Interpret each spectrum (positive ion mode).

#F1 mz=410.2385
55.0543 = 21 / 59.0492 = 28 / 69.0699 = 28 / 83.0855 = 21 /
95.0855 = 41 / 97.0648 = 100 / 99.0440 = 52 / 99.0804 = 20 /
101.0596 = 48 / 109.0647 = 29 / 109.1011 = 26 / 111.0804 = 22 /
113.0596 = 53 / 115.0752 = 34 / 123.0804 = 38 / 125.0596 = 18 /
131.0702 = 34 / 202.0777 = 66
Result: Ion C18H36NO9+, likely [M+NH4]+ of C18H32O9; structure open. (p = 0.89). It comes off at 11.7 min.
Peak assignments: 131.0702 = C6H11O3+ | 125.0596 = C7H9O2+ | 115.0752 = C6H11O2+ | 113.0596 = C6H9O2+ | 111.0804 = C7H11O+ | 109.1011 = C8H13+ | 109.0647 = C7H9O+ | 101.0596 = C5H9O2+ | 99.0804 = C6H11O+ | 99.0440 = C5H7O2+ | 97.0648 = C6H9O+ | 95.0855 = C7H11+ | 83.0855 = C6H11+ | 69.0699 = C5H9+ | 59.0492 = C3H7O+ | 55.0543 = C4H7+

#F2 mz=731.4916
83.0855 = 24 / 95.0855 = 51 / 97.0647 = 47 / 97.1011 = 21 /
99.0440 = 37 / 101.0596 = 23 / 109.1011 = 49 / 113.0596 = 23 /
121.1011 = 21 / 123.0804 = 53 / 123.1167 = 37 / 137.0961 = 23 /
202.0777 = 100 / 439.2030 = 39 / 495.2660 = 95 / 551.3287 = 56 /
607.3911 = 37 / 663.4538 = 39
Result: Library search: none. No confident formula. Fragments with one fitting formula: 113.0596 C6H9O2+, 109.1011 C8H13+, 101.0596 C5H9O2+, 99.0440 C5H7O2+, 97.1011 C7H13+, 97.0647 C6H9O+, 95.0855 C7H11+, 83.0855 C6H11+. It comes off at 11.7 min.

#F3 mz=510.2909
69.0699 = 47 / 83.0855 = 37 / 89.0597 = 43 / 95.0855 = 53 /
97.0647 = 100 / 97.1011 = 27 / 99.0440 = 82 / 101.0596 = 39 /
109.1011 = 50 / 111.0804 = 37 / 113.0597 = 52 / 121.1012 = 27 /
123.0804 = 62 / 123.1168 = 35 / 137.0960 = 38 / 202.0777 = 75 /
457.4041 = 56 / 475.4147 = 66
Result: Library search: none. No confident formula. Fragments with one fitting formula: 113.0597 C6H9O2+, 111.0804 C7H11O+, 109.1011 C8H13+, 101.0596 C5H9O2+, 99.0440 C5H7O2+, 97.1011 C7H13+, 97.0647 C6H9O+, 95.0855 C7H11+, 89.0597 C4H9O2+, 83.0855 C6H11+, 69.0699 C5H9+. It comes off at 11.7 min.

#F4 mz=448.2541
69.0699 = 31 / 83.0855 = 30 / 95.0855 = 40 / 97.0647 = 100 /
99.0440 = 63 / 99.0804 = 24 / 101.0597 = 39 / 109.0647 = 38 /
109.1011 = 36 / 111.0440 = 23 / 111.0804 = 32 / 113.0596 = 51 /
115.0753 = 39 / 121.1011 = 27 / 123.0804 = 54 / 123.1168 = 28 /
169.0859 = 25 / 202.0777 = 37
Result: Tentative composition C21H38NO9+. This ion alone may not settle the call. (p = 0.75). It comes off at 11.8 min.
Peak assignments: 169.0859 = C9H13O3+ | 115.0753 = C6H11O2+ | 113.0596 = C6H9O2+ | 111.0804 = C7H11O+ | 111.0440 = C6H7O2+ | 109.1011 = C8H13+ | 109.0647 = C7H9O+ | 101.0597 = C5H9O2+ | 99.0804 = C6H11O+ | 99.0440 = C5H7O2+ | 97.0647 = C6H9O+ | 95.0855 = C7H11+ | 83.0855 = C6H11+ | 69.0699 = C5H9+

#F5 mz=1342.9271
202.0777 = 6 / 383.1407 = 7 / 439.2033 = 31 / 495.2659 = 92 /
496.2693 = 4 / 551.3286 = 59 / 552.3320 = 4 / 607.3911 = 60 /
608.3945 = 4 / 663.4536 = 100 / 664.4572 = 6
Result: Tentative composition C84H130NO8P2+. This ion alone may not settle the call. Some main peaks are unassigned, so the spectrum may be mixed. It comes off at 11.8 min.

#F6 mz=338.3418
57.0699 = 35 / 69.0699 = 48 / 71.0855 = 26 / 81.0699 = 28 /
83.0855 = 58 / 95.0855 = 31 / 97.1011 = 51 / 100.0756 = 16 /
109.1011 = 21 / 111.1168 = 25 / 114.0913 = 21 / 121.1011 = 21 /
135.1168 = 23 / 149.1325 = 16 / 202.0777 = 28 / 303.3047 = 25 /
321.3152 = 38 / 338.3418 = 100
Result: Ion C22H44NO+, likely [M+H]+ of C22H43NO; structure open. Class: Fatty Acyls. (p = 0.95). It comes off at 11.8 min.
Peak assignments: 338.3418 = C22H44NO+ (precursor) | 321.3152 = C22H41O+ (loss of NH3) | 303.3047 = C22H39+ (loss of H2O + NH3) | 149.1325 = C11H17+ | 135.1168 = C10H15+ | 114.0913 = C6H12NO+ | 111.1168 = C8H15+ | 109.1011 = C8H13+ | 100.0756 = C5H10NO+ | 97.1011 = C7H13+ | 95.0855 = C7H11+ | 83.0855 = C6H11+ | 81.0699 = C6H9+ | 71.0855 = C5H11+ | 69.0699 = C5H9+ | 57.0699 = C4H9+

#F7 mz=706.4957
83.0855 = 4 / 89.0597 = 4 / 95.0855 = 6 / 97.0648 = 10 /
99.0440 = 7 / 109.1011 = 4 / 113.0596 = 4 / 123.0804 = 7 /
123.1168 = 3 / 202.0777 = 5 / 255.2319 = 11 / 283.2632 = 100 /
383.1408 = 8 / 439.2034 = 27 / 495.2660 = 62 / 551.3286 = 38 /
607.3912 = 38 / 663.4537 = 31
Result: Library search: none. Tentative formulas, best first: C44H69NO4P+ (100% of fragment height). Fragments with one fitting formula: 99.0440 C5H7O2+, 97.0648 C6H9O+, 95.0855 C7H11+. It comes off at 11.8 min.

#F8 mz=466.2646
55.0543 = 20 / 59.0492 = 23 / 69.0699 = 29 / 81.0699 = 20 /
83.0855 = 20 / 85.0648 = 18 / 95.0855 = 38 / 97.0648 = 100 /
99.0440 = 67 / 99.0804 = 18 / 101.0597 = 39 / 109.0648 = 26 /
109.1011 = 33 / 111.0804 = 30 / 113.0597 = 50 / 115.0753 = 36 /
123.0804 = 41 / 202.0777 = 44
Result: Ion C21H40NO10+, likely [M+NH4]+ of C21H36O10; structure open. (p = 0.89). It comes off at 11.9 min.
Peak assignments: 115.0753 = C6H11O2+ | 113.0597 = C6H9O2+ | 111.0804 = C7H11O+ | 109.1011 = C8H13+ | 109.0648 = C7H9O+ | 101.0597 = C5H9O2+ | 99.0804 = C6H11O+ | 99.0440 = C5H7O2+ | 97.0648 = C6H9O+ | 95.0855 = C7H11+ | 85.0648 = C5H9O+ | 83.0855 = C6H11+ | 81.0699 = C6H9+ | 69.0699 = C5H9+ | 59.0492 = C3H7O+ | 55.0543 = C4H7+

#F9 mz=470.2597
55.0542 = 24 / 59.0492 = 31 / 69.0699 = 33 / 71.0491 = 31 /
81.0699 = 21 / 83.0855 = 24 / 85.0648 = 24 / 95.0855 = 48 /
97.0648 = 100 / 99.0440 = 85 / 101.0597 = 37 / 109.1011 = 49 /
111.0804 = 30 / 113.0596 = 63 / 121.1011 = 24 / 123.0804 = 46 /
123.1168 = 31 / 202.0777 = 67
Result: Ion C20H40NO11+, likely [M+NH4]+ of C20H36O11; structure open. (p = 0.87). It comes off at 11.9 min.
Peak assignments: 113.0596 = C6H9O2+ | 111.0804 = C7H11O+ | 109.1011 = C8H13+ | 101.0597 = C5H9O2+ | 99.0440 = C5H7O2+ | 97.0648 = C6H9O+ | 95.0855 = C7H11+ | 85.0648 = C5H9O+ | 83.0855 = C6H11+ | 81.0699 = C6H9+ | 71.0491 = C4H7O+ | 69.0699 = C5H9+ | 59.0492 = C3H7O+ | 55.0542 = C4H7+

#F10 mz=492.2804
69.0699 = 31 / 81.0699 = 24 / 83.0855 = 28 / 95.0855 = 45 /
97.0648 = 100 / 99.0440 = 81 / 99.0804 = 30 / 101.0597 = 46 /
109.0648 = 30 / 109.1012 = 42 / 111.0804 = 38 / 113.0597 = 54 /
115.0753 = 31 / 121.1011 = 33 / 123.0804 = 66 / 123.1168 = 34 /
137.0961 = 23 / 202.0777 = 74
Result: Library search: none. No confident formula. Fragments with one fitting formula: 115.0753 C6H11O2+, 113.0597 C6H9O2+, 111.0804 C7H11O+, 109.1012 C8H13+, 109.0648 C7H9O+, 101.0597 C5H9O2+, 99.0804 C6H11O+, 99.0440 C5H7O2+, 97.0648 C6H9O+, 95.0855 C7H11+, 83.0855 C6H11+, 81.0699 C6H9+, 69.0699 C5H9+. It comes off at 11.9 min.

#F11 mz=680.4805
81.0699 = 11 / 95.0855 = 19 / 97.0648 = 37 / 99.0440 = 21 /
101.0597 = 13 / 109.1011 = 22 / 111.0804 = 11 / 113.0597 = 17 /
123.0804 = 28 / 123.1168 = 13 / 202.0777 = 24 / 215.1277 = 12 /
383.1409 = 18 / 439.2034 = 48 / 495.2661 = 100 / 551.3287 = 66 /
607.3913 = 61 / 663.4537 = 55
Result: Tentative composition C42H67NO4P+. (p = 0.58). It comes off at 12.0 min.
Peak assignments: 663.4537 = C42H64O4P+ (loss of NH3) | 607.3913 = C38H56O4P+ (loss of C4H11N) | 551.3287 = C34H48O4P+ | 495.2661 = C30H40O4P+ | 439.2034 = C26H32O4P+ | 383.1409 = C22H24O4P+ | 111.0804 = C7H11O+ | 109.1011 = C8H13+ | 97.0648 = C6H9O+ | 95.0855 = C7H11+ | 81.0699 = C6H9+

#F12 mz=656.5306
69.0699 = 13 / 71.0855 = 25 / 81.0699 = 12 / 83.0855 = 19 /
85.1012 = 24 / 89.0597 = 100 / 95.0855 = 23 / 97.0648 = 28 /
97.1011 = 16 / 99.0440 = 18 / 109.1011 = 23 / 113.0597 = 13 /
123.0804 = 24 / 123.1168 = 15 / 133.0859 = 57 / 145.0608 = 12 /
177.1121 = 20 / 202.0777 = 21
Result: Ion C34H74NO10+, likely [M+NH4]+ of C34H70O10; structure open. (p = 0.82). It comes off at 12.0 min.
Peak assignments: 113.0597 = C6H9O2+ | 109.1011 = C8H13+ | 99.0440 = C5H7O2+ | 97.1011 = C7H13+ | 97.0648 = C6H9O+ | 95.0855 = C7H11+ | 85.1012 = C6H13+ | 83.0855 = C6H11+ | 81.0699 = C6H9+ | 71.0855 = C5H11+ | 69.0699 = C5H9+
Structure candidates for C34H70O10 [M+NH4]+, most likely first: CCCCCCCCCCCCCCCCOCCOCCOCCOCCOCCOCCOCCOCCOCCO, p=0.38 | CCCCCCCCCCCCCCCCC(O)COCCOCCOCCOCCOCCOCCOCCOCCO, p=0.03 | not listed, p=0.59

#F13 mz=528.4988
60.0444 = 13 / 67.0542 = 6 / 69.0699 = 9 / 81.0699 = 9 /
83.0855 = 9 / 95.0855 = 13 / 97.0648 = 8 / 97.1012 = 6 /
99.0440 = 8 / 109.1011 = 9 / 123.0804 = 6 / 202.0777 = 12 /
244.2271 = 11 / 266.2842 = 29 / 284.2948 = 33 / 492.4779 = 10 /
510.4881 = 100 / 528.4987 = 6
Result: Ion C32H66NO4+, likely [M+H]+ of C32H65NO4; structure open. (p = 0.98). It comes off at 12.0 min.
Peak assignments: 528.4987 = C32H66NO4+ (precursor) | 510.4881 = C32H64NO3+ (loss of H2O) | 492.4779 = C32H62NO2+ (loss of 2 H2O) | 284.2948 = C18H38NO+ | 266.2842 = C18H36N+ | 244.2271 = C14H30NO2+ | 109.1011 = C8H13+ | 99.0440 = C5H7O2+ | 97.1012 = C7H13+ | 97.0648 = C6H9O+ | 95.0855 = C7H11+ | 83.0855 = C6H11+ | 81.0699 = C6H9+ | 69.0699 = C5H9+ | 67.0542 = C5H7+ | 60.0444 = C2H6NO+

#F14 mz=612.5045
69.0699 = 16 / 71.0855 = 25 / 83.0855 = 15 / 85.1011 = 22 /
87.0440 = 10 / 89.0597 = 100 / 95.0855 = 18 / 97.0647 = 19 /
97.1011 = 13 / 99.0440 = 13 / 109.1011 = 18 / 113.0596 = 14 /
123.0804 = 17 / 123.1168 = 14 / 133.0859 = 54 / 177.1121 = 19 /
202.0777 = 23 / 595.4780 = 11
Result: Tentatively CCCCCCCCCCCCCCCCOCCOCCOCCOCCOCCOCCOCCOCCO or a related isomer (C32H66O9, [M+NH4]+). (p = 0.52). It comes off at 12.0 min.
Peak assignments: 595.4780 = C32H67O9+ (loss of NH3) | 113.0596 = C6H9O2+ | 109.1011 = C8H13+ | 99.0440 = C5H7O2+ | 97.1011 = C7H13+ | 97.0647 = C6H9O+ | 95.0855 = C7H11+ | 87.0440 = C4H7O2+ | 85.1011 = C6H13+ | 83.0855 = C6H11+ | 71.0855 = C5H11+ | 69.0699 = C5H9+
Structure candidates for C32H66O9 [M+NH4]+, most likely first: CCCCCCCCCCCCCCCCOCCOCCOCCOCCOCCOCCOCCOCCO, p=0.29 | not listed, p=0.71

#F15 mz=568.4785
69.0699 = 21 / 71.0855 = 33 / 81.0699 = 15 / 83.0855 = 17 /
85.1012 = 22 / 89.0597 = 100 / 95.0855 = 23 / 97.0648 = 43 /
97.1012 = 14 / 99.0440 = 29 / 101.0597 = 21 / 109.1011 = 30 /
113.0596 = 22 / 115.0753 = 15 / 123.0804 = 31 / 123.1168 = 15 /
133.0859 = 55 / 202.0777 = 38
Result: Tentatively CCCCCCCCCCCCCCCCOCCOCCOCCOCCOCCOCCOCCO or a related isomer (C30H62O8, [M+NH4]+). (p = 0.50). It comes off at 12.0 min.
Peak assignments: 115.0753 = C6H11O2+ | 113.0596 = C6H9O2+ | 109.1011 = C8H13+ | 101.0597 = C5H9O2+ | 99.0440 = C5H7O2+ | 97.1012 = C7H13+ | 97.0648 = C6H9O+ | 95.0855 = C7H11+ | 85.1012 = C6H13+ | 83.0855 = C6H11+ | 81.0699 = C6H9+ | 71.0855 = C5H11+ | 69.0699 = C5H9+
Structure candidates for C30H62O8 [M+NH4]+, most likely first: CCCCCCCCCCCCCCCCOCCOCCOCCOCCOCCOCCOCCO, p=0.31 | not listed, p=0.69

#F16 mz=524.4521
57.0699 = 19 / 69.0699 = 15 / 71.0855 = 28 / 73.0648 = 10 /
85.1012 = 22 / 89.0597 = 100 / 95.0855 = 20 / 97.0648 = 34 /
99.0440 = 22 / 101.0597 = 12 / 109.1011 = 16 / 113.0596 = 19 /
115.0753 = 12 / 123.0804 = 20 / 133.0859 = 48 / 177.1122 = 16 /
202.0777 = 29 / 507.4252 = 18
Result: Tentatively CCCCCCCCCCCCCCCCOCCOCCOCCOCCOCCOCCO or a related isomer (C28H58O7, [M+NH4]+). (p = 0.50). It comes off at 12.0 min.
Peak assignments: 507.4252 = C28H59O7+ (loss of NH3) | 115.0753 = C6H11O2+ | 113.0596 = C6H9O2+ | 109.1011 = C8H13+ | 101.0597 = C5H9O2+ | 99.0440 = C5H7O2+ | 97.0648 = C6H9O+ | 95.0855 = C7H11+ | 85.1012 = C6H13+ | 73.0648 = C4H9O+ | 71.0855 = C5H11+ | 69.0699 = C5H9+ | 57.0699 = C4H9+
Structure candidates for C28H58O7 [M+NH4]+, most likely first: CCCCCCCCCCCCCCCCOCCOCCOCCOCCOCCOCCO, p=0.30 | not listed, p=0.70

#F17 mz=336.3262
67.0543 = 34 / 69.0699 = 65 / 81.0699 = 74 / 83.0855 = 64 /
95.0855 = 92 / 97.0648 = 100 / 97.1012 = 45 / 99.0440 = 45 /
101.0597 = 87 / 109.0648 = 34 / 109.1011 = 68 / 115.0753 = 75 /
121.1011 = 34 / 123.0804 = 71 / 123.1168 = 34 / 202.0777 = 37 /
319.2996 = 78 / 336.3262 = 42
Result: Ion C22H42NO+, likely [M+H]+ of C22H41NO; structure open. (p = 0.70). It comes off at 12.0 min.
Peak assignments: 336.3262 = C22H42NO+ (precursor) | 319.2996 = C22H39O+ (loss of NH3) | 109.1011 = C8H13+ | 109.0648 = C7H9O+ | 97.1012 = C7H13+ | 97.0648 = C6H9O+ | 95.0855 = C7H11+ | 83.0855 = C6H11+ | 81.0699 = C6H9+ | 69.0699 = C5H9+ | 67.0543 = C5H7+

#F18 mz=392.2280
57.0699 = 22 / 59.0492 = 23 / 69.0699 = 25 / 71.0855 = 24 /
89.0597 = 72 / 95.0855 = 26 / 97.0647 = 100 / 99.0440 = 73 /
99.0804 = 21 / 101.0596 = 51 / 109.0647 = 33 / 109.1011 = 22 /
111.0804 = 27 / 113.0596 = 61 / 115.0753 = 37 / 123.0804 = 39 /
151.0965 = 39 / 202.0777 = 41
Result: Tentative composition C18H34NO8+. (p = 0.83). It comes off at 12.1 min.
Peak assignments: 151.0965 = C6H15O4+ | 115.0753 = C6H11O2+ | 113.0596 = C6H9O2+ | 111.0804 = C7H11O+ | 109.1011 = C8H13+ | 109.0647 = C7H9O+ | 101.0596 = C5H9O2+ | 99.0804 = C6H11O+ | 99.0440 = C5H7O2+ | 97.0647 = C6H9O+ | 95.0855 = C7H11+ | 89.0597 = C4H9O2+ | 71.0855 = C5H11+ | 69.0699 = C5H9+ | 59.0492 = C3H7O+ | 57.0699 = C4H9+

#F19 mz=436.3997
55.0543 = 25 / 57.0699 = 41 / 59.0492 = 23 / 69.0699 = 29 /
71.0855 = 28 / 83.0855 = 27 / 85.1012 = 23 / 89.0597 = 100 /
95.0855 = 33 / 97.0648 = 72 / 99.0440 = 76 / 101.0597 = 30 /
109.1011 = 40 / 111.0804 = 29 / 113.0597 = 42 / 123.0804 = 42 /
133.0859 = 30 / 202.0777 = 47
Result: Tentatively 2-[2-[2-(2-hexadecoxyethoxy)ethoxy]ethoxy]ethanol, CCCCCCCCCCCCCCCCOCCOCCOCCOCCO or a related isomer (C24H50O5, [M+NH4]+). Class: Organooxygen compounds. A better scan would help confirm this. (p = 0.52). It comes off at 12.1 min.
Peak assignments: 113.0597 = C6H9O2+ | 111.0804 = C7H11O+ | 109.1011 = C8H13+ | 101.0597 = C5H9O2+ | 99.0440 = C5H7O2+ | 97.0648 = C6H9O+ | 95.0855 = C7H11+ | 85.1012 = C6H13+ | 83.0855 = C6H11+ | 71.0855 = C5H11+ | 69.0699 = C5H9+ | 59.0492 = C3H7O+ | 57.0699 = C4H9+ | 55.0543 = C4H7+
Structure candidates for C24H50O5 [M+NH4]+, most likely first: 2-[2-[2-(2-hexadecoxyethoxy)ethoxy]ethoxy]ethanol, CCCCCCCCCCCCCCCCOCCOCCOCCOCCO, p=0.38 | not listed, p=0.62

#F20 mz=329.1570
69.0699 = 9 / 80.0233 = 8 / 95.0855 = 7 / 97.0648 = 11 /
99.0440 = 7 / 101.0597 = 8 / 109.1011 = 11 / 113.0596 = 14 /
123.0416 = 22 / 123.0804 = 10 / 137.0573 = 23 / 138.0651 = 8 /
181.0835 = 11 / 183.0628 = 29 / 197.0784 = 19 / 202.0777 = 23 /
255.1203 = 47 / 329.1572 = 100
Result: Ion C14H26NaO7+, likely [M+Na]+ of C14H26O7; structure open. (p = 0.81). It comes off at 12.1 min.
Peak assignments: 329.1572 = C14H26NaO7+ (precursor) | 255.1203 = C11H20NaO5+ (loss of C3H6O2) | 197.0784 = C8H14NaO4+ | 183.0628 = C7H12NaO4+ | 181.0835 = C8H14NaO3+ | 137.0573 = C6H10NaO2+ | 123.0416 = C5H8NaO2+ | 113.0596 = C6H9O2+ | 109.1011 = C8H13+ | 101.0597 = C5H9O2+ | 99.0440 = C5H7O2+ | 97.0648 = C6H9O+ | 95.0855 = C7H11+ | 69.0699 = C5H9+

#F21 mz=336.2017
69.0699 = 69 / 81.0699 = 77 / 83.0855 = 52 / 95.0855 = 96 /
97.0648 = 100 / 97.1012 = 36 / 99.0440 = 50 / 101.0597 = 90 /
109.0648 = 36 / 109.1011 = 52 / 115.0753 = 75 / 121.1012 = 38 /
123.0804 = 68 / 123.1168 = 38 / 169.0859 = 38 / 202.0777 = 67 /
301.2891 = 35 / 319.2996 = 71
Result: Ion C15H30NO7+, likely [M+NH4]+ of C15H26O7; structure open. (p = 0.80). It comes off at 12.1 min.
Peak assignments: 169.0859 = C9H13O3+ | 115.0753 = C6H11O2+ | 109.1011 = C8H13+ | 109.0648 = C7H9O+ | 101.0597 = C5H9O2+ | 99.0440 = C5H7O2+ | 97.1012 = C7H13+ | 97.0648 = C6H9O+ | 95.0855 = C7H11+ | 83.0855 = C6H11+ | 81.0699 = C6H9+ | 69.0699 = C5H9+

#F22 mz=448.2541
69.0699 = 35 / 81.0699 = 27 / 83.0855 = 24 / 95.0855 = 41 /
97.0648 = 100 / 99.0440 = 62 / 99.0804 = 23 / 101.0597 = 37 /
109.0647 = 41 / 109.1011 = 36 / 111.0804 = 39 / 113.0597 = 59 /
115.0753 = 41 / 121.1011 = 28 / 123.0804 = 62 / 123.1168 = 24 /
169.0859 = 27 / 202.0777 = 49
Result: Tentative composition C21H38NO9+. This ion alone may not settle the call. (p = 0.90). It comes off at 12.1 min.
Peak assignments: 169.0859 = C9H13O3+ | 115.0753 = C6H11O2+ | 113.0597 = C6H9O2+ | 111.0804 = C7H11O+ | 109.1011 = C8H13+ | 109.0647 = C7H9O+ | 101.0597 = C5H9O2+ | 99.0804 = C6H11O+ | 99.0440 = C5H7O2+ | 97.0648 = C6H9O+ | 95.0855 = C7H11+ | 83.0855 = C6H11+ | 81.0699 = C6H9+ | 69.0699 = C5H9+

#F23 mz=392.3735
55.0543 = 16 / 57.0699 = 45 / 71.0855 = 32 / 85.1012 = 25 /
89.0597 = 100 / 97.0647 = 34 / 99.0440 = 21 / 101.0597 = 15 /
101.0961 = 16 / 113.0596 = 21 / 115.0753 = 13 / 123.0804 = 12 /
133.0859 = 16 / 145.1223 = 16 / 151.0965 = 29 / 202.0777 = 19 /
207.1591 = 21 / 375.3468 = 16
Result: Tentatively 1-[2-[2-(2-butoxyethoxy)ethoxy]ethoxy]dodecane, CCCCCCCCCCCCOCCOCCOCCOCCCC or a related isomer (C22H46O4, [M+NH4]+). Class: Organooxygen compounds. (p = 0.57). It comes off at 12.2 min.
Peak assignments: 375.3468 = C22H47O4+ (loss of NH3) | 207.1591 = C10H23O4+ | 151.0965 = C6H15O4+ | 145.1223 = C8H17O2+ | 115.0753 = C6H11O2+ | 113.0596 = C6H9O2+ | 101.0961 = C6H13O+ | 101.0597 = C5H9O2+ | 99.0440 = C5H7O2+ | 97.0647 = C6H9O+ | 85.1012 = C6H13+ | 71.0855 = C5H11+ | 57.0699 = C4H9+ | 55.0543 = C4H7+
Structure candidates for C22H46O4 [M+NH4]+, most likely first: 1-[2-[2-(2-butoxyethoxy)ethoxy]ethoxy]dodecane, CCCCCCCCCCCCOCCOCCOCCOCCCC, p=0.57 | not listed, p=0.43

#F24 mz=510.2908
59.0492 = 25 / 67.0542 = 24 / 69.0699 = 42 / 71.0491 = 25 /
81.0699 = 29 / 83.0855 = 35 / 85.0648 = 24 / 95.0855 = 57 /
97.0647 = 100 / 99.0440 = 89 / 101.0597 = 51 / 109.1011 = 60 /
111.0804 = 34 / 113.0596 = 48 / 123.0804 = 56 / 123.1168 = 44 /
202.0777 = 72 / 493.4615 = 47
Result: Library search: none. No confident formula. Fragments with one fitting formula: 113.0596 C6H9O2+, 111.0804 C7H11O+, 109.1011 C8H13+, 101.0597 C5H9O2+, 99.0440 C5H7O2+, 97.0647 C6H9O+, 95.0855 C7H11+, 85.0648 C5H9O+, 83.0855 C6H11+, 81.0699 C6H9+, 71.0491 C4H7O+, 69.0699 C5H9+, 67.0542 C5H7+, 59.0492 C3H7O+. It comes off at 12.2 min.

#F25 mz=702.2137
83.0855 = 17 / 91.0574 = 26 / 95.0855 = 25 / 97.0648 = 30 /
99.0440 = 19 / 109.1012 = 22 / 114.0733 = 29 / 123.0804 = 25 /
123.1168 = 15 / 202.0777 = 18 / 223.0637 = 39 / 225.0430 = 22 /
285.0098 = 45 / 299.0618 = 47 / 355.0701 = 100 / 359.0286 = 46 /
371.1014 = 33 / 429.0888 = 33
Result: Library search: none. No confident formula. Fragments with one fitting formula: 109.1012 C8H13+, 99.0440 C5H7O2+, 97.0648 C6H9O+, 95.0855 C7H11+, 83.0855 C6H11+. It comes off at 12.2 min.

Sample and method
MS platform: Orbitrap Exploris 120
Method: positive mode, MS2, Orbitrap Exploris 120
Run type: blank
Title: DOM Interlab LCMS Study - Lab 19
